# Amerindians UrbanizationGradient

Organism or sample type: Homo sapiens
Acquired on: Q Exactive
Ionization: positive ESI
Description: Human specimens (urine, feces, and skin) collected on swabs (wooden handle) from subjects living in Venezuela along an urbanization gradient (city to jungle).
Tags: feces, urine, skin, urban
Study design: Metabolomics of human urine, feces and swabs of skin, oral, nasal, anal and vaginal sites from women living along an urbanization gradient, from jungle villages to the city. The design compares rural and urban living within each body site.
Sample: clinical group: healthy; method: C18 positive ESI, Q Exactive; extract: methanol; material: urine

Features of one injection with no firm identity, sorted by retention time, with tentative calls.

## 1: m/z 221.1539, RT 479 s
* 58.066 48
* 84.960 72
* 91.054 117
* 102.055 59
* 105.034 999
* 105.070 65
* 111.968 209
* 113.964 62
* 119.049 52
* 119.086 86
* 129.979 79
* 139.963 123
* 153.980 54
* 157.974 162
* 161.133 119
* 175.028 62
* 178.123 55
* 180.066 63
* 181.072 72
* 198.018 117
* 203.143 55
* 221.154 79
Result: C14H21O2+; most likely C14H20O2 as [M+H]+. No structure assigned. Estimated probability 0.84.
Peaks:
- m/z 221.154 precursor
- m/z 203.143 C14H19O+ loss of H2O
- m/z 161.133 C12H17+ loss of C2H4O2
- m/z 119.086 C9H11+ loss of C5H10O2
- m/z 119.049 C8H7O+ loss of C6H14O
- m/z 105.070 C8H9+ loss of C6H12O2
- m/z 105.034 C7H5O+ loss of C7H16O
- m/z 91.054 C7H7+ loss of C7H14O2

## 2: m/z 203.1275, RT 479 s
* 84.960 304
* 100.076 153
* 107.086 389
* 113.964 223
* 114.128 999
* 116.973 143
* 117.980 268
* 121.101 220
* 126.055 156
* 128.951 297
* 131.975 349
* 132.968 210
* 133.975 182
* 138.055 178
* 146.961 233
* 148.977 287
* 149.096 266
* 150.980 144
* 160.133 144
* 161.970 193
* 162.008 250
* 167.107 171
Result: Tentative composition C10H19O4+. Much of the strong signal is not assigned to this ion.

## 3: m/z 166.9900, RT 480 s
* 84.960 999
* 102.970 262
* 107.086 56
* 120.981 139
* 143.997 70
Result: Likely inorganic or metal-containing ion. Estimated probability 0.80.

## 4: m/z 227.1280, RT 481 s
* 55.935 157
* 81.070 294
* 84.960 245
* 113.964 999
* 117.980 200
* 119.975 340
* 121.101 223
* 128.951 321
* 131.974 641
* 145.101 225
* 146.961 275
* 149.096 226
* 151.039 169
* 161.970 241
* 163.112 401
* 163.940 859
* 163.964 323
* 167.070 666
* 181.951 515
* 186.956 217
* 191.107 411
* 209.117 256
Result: Tentative composition C12H19O4+. This scan alone may not settle the call. Much of the strong signal is not assigned to this ion.

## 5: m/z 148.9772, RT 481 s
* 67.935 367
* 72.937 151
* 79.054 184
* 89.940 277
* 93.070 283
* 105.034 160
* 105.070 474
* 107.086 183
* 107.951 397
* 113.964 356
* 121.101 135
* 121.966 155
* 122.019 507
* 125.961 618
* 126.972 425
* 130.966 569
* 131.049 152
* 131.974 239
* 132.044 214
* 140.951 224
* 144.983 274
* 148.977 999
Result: Likely inorganic or metal-containing ion. Estimated probability 0.80.

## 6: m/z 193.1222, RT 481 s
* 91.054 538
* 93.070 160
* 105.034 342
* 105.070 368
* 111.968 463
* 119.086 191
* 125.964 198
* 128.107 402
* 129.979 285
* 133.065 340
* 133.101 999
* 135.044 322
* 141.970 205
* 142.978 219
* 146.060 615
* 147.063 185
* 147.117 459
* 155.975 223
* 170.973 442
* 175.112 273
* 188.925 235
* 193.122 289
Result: C12H17O2+; most likely C12H16O2 as [M+H]+. No structure assigned. Estimated probability 0.83.
Ranked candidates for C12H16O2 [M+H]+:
- Dimethylbenzylcarbinyl acetate, CC(=O)OC(C)(C)Cc1ccccc1 (11%)
- Senkyunolide A, CCCCC1OC(=O)C2=C1CCC=C2 (6%)
- not listed (83%)
Peaks:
- m/z 193.122 precursor
- m/z 175.112 C12H15O+ loss of H2O
- m/z 147.117 C11H15+ loss of CH2O2
- m/z 135.044 C8H7O2+ loss of C4H10
- m/z 133.101 C10H13+ loss of C2H4O2
- m/z 133.065 C9H9O+ loss of C3H8O
- m/z 119.086 C9H11+ loss of C3H6O2
- m/z 105.070 C8H9+ loss of C4H8O2
- m/z 105.034 C7H5O+ loss of C5H12O
- m/z 93.070 C7H9+ loss of C5H8O2
- m/z 91.054 C7H7+ loss of C5H10O2

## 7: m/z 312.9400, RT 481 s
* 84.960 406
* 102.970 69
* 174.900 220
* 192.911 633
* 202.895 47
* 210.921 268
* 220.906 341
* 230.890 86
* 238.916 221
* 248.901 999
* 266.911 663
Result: Likely inorganic or metal-containing ion. Estimated probability 0.80.

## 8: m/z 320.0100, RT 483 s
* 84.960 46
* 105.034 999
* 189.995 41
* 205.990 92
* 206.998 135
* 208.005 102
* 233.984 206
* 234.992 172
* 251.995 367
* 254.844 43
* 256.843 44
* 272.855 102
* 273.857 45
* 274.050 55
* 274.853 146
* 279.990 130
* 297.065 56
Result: Formula candidates: C10H11ClN3O5S+ (61% of fragment height).

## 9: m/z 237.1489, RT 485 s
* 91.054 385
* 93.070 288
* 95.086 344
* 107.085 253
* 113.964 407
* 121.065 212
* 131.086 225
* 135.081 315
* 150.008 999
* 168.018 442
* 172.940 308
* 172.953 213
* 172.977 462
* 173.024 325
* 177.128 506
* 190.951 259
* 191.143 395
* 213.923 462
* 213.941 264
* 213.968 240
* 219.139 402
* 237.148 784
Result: Tentative composition C14H21O3+.

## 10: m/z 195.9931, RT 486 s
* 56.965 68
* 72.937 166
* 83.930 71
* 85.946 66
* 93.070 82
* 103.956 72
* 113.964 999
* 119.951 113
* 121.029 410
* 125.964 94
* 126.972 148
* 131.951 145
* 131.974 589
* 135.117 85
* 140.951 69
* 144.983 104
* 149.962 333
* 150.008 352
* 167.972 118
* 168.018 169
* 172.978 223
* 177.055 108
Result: Likely inorganic or metal-containing ion. Estimated probability 0.80.

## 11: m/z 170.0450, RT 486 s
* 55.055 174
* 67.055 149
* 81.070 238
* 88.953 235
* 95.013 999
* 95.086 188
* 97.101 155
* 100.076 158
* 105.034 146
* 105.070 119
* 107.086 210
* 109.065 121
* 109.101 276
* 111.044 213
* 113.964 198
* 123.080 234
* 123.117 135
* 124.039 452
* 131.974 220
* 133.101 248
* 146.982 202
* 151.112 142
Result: Likely N-(2-furoyl)glycine, O=C(O)CNC(=O)c1ccco1 or a close isomer (C7H7NO4, [M+H]+). Much of the strong signal is not assigned to this ion.

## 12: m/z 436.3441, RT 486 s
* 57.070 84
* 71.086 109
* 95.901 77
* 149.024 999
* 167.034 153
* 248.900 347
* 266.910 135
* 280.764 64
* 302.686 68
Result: C26H46NO4+; most likely C26H42O4 as [M+NH4]+. No structure assigned. Class: Benzene and substituted derivatives. Estimated probability 0.89.
Ranked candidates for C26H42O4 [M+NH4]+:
- Dinonyl phthalate, CCCCCCCCCOC(=O)c1ccccc1C(=O)OCCCCCCCCC (11%)
- Octyl decyl phthalate, CCCCCCCCCCOC(=O)c1ccccc1C(=O)OCCCCCCCC (5%)
- 1-O-heptyl 2-O-undecyl benzene-1,2-dicarboxylate, CCCCCCCCCCCOC(=O)c1ccccc1C(=O)OCCCCCCC (4%)
- bis(2-ethylheptyl) benzene-1,2-dicarboxylate, CCCCCC(CC)COC(=O)c1ccccc1C(=O)OCC(CC)CCCCC (3%)
- not listed (77%)
Peaks:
- m/z 167.034 C8H7O4+
- m/z 149.024 C8H5O3+
- m/z 71.086 C5H11+
- m/z 57.070 C4H9+

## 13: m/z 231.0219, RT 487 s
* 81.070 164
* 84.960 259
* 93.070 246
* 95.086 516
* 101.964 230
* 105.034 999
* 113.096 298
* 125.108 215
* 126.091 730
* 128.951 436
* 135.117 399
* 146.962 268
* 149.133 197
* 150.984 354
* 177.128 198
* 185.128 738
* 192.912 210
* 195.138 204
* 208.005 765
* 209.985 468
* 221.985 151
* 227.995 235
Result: Unknown.

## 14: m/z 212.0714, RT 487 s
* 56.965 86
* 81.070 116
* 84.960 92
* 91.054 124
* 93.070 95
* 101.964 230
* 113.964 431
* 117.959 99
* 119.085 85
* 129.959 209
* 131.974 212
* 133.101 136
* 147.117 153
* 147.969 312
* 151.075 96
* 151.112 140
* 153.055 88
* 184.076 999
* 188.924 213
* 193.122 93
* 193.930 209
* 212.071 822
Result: Neutral losses: CO to 184.076. Fragments with one fitting formula: 133.101 C10H13+, 91.054 C7H7+.

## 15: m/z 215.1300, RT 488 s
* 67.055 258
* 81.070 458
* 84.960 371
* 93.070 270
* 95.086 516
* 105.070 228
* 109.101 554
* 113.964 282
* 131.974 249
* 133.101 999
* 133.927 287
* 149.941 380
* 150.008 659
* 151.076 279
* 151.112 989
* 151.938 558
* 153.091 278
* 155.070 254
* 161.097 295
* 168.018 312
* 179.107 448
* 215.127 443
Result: Fragments with one fitting formula: 109.101 C8H13+, 95.086 C7H11+, 93.070 C7H9+, 81.070 C6H9+, 67.055 C5H7+.

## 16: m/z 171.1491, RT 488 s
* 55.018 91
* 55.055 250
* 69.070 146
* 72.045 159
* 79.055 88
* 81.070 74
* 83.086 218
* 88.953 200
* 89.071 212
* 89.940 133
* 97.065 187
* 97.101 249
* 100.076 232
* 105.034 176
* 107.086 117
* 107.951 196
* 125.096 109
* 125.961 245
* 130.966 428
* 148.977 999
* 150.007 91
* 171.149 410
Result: Tentative composition C9H19N2O+. This scan alone may not settle the call. Much of the strong signal is not assigned to this ion.

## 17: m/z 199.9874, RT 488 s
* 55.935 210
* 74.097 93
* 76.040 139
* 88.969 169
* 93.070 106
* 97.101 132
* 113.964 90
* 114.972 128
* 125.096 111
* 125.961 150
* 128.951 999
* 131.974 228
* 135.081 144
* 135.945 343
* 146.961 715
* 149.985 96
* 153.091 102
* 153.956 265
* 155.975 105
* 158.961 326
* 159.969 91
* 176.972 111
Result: Likely inorganic or metal-containing ion. Estimated probability 0.80.

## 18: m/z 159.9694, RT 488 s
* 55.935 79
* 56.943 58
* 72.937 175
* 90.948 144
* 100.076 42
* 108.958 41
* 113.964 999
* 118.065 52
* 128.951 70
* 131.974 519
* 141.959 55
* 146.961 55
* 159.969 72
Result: Likely inorganic or metal-containing ion. Estimated probability 0.80.

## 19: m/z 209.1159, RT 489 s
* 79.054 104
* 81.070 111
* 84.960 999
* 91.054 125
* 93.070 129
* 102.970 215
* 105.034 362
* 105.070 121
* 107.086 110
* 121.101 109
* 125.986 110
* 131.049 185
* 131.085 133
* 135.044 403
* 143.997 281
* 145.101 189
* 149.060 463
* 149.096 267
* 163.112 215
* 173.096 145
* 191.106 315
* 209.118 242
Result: C12H17O3+; most likely C12H16O3 as [M+H]+. No structure assigned. Estimated probability 0.72.
Peaks:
- m/z 209.118 precursor
- m/z 191.106 C12H15O2+ loss of H2O
- m/z 173.096 C12H13O+ loss of 2 H2O
- m/z 163.112 C11H15O+ loss of CH2O2
- m/z 149.096 C10H13O+ loss of C2H4O2
- m/z 149.060 C9H9O2+ loss of C3H8O
- m/z 145.101 C11H13+ loss of CH2O2 + H2O
- m/z 135.044 C8H7O2+ loss of C4H10O
- m/z 131.085 C10H11+ loss of C2H6O3
- m/z 131.049 C9H7O+ loss of C3H10O2
- m/z 121.101 C9H13+ loss of C3H4O3
- m/z 107.086 C8H11+ loss of C4H6O3
- m/z 105.070 C8H9+ loss of C4H8O3
- m/z 105.034 C7H5O+ loss of C5H12O2
- m/z 93.070 C7H9+ loss of C5H8O3
- m/z 91.054 C7H7+ loss of C5H10O3
- m/z 81.070 C6H9+ loss of C6H8O3
- m/z 79.054 C6H7+ loss of C6H10O3

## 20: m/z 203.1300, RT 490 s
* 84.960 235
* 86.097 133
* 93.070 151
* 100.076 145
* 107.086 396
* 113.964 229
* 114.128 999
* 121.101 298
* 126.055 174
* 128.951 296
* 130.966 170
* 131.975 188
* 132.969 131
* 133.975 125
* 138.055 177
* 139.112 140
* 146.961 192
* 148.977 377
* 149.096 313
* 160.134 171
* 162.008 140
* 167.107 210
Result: Fragments with one fitting formula: 114.128 C7H16N+, 86.097 C5H12N+.

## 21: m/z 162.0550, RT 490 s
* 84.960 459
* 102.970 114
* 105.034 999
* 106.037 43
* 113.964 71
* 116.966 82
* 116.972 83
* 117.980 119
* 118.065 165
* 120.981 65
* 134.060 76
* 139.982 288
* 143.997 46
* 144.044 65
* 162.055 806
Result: Tentative composition C9H8NO2+. Estimated probability 0.90.
Ranked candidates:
- Hippuric acid, O=C(O)CNC(=O)c1ccccc1 as [M+H-H2O]+ (30%)
- 2-phenyloxazol-5(4H)-one, O=C1CN=C(c2ccccc2)O1 as [M+H]+ (3%)
- not listed (67%)
Peaks:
- m/z 162.055 precursor
- m/z 144.044 C9H6NO+ loss of H2O
- m/z 134.060 C8H8NO+ loss of CO
- m/z 118.065 C8H8N+ loss of CO2
- m/z 105.034 C7H5O+ loss of C2H3NO

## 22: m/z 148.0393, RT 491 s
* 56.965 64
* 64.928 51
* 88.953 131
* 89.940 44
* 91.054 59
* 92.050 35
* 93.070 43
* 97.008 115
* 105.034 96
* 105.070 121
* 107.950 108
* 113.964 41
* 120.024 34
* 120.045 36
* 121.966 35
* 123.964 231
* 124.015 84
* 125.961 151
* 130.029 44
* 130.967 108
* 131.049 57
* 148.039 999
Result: Tentative composition C8H6NO2+. This spectrum alone may not be enough to confirm it.
